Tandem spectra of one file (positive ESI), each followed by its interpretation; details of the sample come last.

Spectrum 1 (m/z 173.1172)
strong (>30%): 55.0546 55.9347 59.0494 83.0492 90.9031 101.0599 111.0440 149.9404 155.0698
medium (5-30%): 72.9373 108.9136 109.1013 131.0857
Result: Ion C9H17O3+, likely [M+H]+ of C9H16O3; structure open. (p = 0.80).
Assigned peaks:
- 55.0546: C4H7+ (loss of C5H10O3)
- 59.0494: C3H7O+ (loss of C6H10O2)
- 83.0492: C5H7O+ (loss of C4H10O2)
- 101.0599: C5H9O2+ (loss of C4H8O)
- 109.1013: C8H13+ (loss of CH2O2 + H2O)
- 111.0440: C6H7O2+ (loss of C3H10O)

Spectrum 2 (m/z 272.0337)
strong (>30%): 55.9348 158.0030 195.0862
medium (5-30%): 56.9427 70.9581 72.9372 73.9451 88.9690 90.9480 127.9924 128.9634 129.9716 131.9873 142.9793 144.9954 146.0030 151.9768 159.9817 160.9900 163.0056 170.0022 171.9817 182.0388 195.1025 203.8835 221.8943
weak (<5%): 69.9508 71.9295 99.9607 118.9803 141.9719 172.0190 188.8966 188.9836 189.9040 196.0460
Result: Reads as inorganic or metal-containing ion. (p = 0.80).

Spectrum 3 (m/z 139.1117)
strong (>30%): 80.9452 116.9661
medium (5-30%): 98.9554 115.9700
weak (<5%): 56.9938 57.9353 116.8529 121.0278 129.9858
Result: Tentative composition C9H15O+. This spectrum alone may not be enough to confirm it. Much of the strong signal is not assigned to this ion.

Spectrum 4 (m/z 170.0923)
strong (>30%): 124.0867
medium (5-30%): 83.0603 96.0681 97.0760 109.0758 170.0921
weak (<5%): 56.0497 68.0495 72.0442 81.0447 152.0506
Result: [M+H]+ of C7H11N3O2, probably 1-Methyl-L-histidine, Cn1cnc(CC(N)C(=O)O)c1. Likely class: Carboxylic acids and derivatives. (p = 0.88).
Assigned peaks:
- 56.0497: C3H6N+ (loss of C4H6N2O2)
- 81.0447: C4H5N2+ (loss of C3H7NO2)
- 83.0603: C4H7N2+ (loss of C3H5NO2)
- 97.0760: C5H9N2+ (loss of C2H3NO2)
- 109.0758: C6H9N2+ (loss of CH3NO2)
- 124.0867: C6H10N3+ (loss of CH2O2)
- 170.0921: C7H12N3O2+ (precursor)
Ranked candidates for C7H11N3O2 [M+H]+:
- 1-Methyl-L-histidine, Cn1cnc(CC(N)C(=O)O)c1 (88%)
- something else (12%)

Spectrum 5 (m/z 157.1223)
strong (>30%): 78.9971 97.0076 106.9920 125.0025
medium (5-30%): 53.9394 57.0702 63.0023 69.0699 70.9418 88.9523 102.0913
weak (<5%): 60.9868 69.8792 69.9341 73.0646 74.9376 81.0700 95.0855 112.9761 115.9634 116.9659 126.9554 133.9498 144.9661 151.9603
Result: Ion C9H17O2+, likely [M+H]+ of C9H16O2; structure open. Much of the strong signal is not assigned to this ion.

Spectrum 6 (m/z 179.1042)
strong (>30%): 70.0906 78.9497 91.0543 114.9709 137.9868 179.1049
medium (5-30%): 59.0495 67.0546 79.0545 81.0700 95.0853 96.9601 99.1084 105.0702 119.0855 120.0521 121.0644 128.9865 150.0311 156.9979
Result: By mass alone: 105.0702 C8H9+, 95.0853 C7H11+, 81.0700 C6H9+, 67.0546 C5H7+, 59.0495 C3H7O+. No formula scored well. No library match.

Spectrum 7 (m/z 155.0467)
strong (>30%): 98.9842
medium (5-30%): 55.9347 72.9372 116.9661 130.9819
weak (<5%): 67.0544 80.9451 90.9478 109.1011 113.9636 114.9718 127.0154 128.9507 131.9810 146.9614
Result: [M+H]+ of C4H11O4P, probably Diethyl hydrogen phosphate, CCOP(=O)(O)OCC. Likely class: Organic phosphoric acids and derivatives. (p = 0.85).
Assigned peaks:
- 98.9842: H4O4P+ (loss of C4H8)
Ranked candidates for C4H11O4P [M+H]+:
- Diethyl hydrogen phosphate, CCOP(=O)(O)OCC (85%)
- something else (15%)

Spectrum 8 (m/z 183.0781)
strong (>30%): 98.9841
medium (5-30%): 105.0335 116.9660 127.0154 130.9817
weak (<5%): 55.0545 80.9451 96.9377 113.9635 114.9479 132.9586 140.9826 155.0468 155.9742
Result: [M+H]+ of C6H15O4P, probably Triethyl phosphate, CCOP(=O)(OCC)OCC. Likely class: Organic phosphoric acids and derivatives. (p = 0.70).
Assigned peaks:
- 98.9841: H4O4P+ (loss of C6H12)
- 127.0154: C2H8O4P+ (loss of C4H8)
Ranked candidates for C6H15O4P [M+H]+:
- Triethyl phosphate, CCOP(=O)(OCC)OCC (70%)
- something else (30%)

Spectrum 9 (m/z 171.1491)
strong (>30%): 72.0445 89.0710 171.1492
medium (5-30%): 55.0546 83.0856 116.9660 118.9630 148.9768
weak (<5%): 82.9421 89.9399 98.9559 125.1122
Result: Ion C9H19N2O+, likely [M+H]+ of C9H18N2O; structure open. (p = 0.88).
Assigned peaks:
- 55.0546: C4H7+ (loss of C5H12N2O)
- 72.0445: C3H6NO+ (loss of C6H13N)
- 83.0856: C6H11+ (loss of C3H8N2O)
- 89.0710: C3H9N2O+ (loss of C6H10)
- 171.1492: C9H19N2O+ (precursor)
Ranked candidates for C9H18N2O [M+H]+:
- 3-Cyclohexyl-1,1-dimethylurea, CN(C)C(=O)NC1CCCCC1 (27%)
- something else (73%)

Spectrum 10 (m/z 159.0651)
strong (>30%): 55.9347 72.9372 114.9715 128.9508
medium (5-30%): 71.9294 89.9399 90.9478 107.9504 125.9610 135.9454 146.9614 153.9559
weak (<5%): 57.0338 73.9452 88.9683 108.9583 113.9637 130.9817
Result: Reads as inorganic or metal-containing ion. (p = 0.80).

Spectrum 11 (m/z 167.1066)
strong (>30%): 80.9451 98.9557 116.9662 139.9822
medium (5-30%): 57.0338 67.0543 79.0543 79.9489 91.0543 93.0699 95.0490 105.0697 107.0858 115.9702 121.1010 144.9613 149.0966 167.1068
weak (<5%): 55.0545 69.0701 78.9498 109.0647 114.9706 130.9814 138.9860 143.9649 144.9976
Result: Tentative composition C10H15O2+. Much of the strong signal is not assigned to this ion.

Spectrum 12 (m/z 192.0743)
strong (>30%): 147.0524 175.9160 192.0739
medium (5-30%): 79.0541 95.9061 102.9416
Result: Tentative composition C7H11N3NaO2+.

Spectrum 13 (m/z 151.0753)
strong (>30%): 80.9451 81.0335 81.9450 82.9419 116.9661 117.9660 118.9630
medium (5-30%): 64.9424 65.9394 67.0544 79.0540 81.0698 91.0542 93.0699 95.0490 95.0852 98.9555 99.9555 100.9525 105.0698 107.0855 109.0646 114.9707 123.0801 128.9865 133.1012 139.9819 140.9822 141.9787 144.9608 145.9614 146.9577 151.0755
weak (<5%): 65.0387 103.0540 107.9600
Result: Tentative composition C9H11O2+. Much of the strong signal is not assigned to this ion.

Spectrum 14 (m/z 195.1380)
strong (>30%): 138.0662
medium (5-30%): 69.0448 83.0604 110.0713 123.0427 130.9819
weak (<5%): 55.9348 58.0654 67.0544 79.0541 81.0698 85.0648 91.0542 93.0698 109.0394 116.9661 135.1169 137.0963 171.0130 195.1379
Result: Tentative composition C12H19O2+. This spectrum alone may not be enough to confirm it.

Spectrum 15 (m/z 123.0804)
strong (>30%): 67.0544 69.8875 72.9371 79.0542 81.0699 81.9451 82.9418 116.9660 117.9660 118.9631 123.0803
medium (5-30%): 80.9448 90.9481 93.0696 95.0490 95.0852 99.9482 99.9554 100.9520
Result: Tentative composition C8H11O+. Much of the strong signal is not assigned to this ion.

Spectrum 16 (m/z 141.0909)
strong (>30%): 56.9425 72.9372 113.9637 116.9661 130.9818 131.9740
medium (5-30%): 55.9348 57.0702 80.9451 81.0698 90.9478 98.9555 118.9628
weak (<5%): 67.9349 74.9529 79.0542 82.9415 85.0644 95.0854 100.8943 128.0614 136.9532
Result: Reads as inorganic or metal-containing ion. (p = 0.80).
